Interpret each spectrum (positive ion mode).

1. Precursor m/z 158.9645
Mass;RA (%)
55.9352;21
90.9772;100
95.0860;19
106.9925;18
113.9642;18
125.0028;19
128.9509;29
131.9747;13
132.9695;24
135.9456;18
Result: Likely inorganic or metal-containing ion. This scan alone may not settle the call. Confidence 0.78. Retention time: 295 s.

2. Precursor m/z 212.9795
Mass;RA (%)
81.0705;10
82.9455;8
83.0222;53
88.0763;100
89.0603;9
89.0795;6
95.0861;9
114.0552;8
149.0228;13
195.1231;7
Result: Not annotated. Retention time: 298 s.

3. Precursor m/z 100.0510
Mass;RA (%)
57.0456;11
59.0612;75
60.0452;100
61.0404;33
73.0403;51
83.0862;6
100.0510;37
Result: Precursor loses HCN to 73.0403, HNCO to 57.0456. Fragments with one fitting formula: 73.0403 C2H5N2O+. Retention time: 300 s.

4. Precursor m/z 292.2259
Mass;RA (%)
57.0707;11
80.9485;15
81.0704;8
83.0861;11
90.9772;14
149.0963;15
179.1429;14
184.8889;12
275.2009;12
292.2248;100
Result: Tentative composition C16H31NNaO2+. Another ion of the same compound would help confirm this. Retention time: 293 s.

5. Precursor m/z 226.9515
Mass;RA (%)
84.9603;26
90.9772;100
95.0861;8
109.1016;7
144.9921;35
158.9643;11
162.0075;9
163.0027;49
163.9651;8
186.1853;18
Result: Likely inorganic or metal-containing ion. This scan alone may not settle the call. Confidence 0.78. Retention time: 297 s.

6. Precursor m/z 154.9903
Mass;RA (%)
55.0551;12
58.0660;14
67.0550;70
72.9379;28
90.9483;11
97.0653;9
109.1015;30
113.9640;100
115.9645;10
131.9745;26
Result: Probably not a sample metabolite as such: iron adduct ion, FeC4H7N2O+. Confidence 0.94. Retention time: 297 s.

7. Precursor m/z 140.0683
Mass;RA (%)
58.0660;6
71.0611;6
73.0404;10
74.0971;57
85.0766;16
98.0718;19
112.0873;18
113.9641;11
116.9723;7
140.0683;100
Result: Tentative composition C5H11NNaO2+. The call may need more than this one scan. Much of the strong signal is not assigned to this ion. Retention time: 302 s.

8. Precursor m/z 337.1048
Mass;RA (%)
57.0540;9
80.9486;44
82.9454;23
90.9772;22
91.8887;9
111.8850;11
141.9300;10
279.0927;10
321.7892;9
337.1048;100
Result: Tentative composition C18H18NaO5+. This scan alone may not settle the call. Retention time: 294 s.

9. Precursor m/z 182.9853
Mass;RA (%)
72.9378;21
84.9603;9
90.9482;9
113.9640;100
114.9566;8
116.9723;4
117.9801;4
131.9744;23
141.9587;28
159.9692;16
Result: Likely inorganic or metal-containing ion. Confidence 0.80. Retention time: 296 s.

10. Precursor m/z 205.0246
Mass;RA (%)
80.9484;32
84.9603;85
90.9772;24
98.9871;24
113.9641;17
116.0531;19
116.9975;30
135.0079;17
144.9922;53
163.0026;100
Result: Likely inorganic or metal-containing ion. Confidence 0.80. Retention time: 292 s.

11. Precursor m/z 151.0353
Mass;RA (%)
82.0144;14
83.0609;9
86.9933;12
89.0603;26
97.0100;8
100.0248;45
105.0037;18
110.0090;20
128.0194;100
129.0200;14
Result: Probably not a sample metabolite as such: magnesium adduct ion, MgC5H7N2O2+. Confidence 0.79. Retention time: 296 s.

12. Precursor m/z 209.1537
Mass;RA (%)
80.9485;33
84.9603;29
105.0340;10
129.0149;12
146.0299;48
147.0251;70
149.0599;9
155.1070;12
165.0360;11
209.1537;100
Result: Tentative composition C13H21O2+. This scan alone may not settle the call. Much of the strong signal is not assigned to this ion. Retention time: 294 s.

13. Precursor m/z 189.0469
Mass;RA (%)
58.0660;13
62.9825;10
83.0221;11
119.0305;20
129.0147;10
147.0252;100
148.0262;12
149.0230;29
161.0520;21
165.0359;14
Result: Precursor loses CO to 161.0520. Retention time: 295 s.

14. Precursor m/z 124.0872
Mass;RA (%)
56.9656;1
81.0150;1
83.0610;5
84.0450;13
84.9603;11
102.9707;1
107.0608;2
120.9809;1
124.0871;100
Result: Tentative composition C6H10N3+. This scan alone may not settle the call. Retention time: 299 s.

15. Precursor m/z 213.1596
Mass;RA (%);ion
81.0705;12;C6H9+
82.9455;14;
83.0222;50;
83.0862;8;C6H11+
88.0763;100;C4H10NO+
95.0861;9;C7H11+
97.0653;8;C6H9O+
131.0815;7;C5H11N2O2+ (C6H10 lost)
149.0226;10;
213.1598;47;precursor
Result: Likely formula C11H20N2O2 ([M+H]+, ion C11H21N2O2+). Confidence 0.87. Retention time: 294 s.
Candidates for C11H20N2O2 [M+H]+, with the chance of each: N-cyclohexylmorpholine-4-carboxamide, O=C(NC1CCCCC1)N1CCOCC1 0.52; something else 0.48

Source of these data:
Instrument: Q Exactive
Study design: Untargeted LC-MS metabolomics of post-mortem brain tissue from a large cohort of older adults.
Run details: run type: standard; material: standard mix
Study: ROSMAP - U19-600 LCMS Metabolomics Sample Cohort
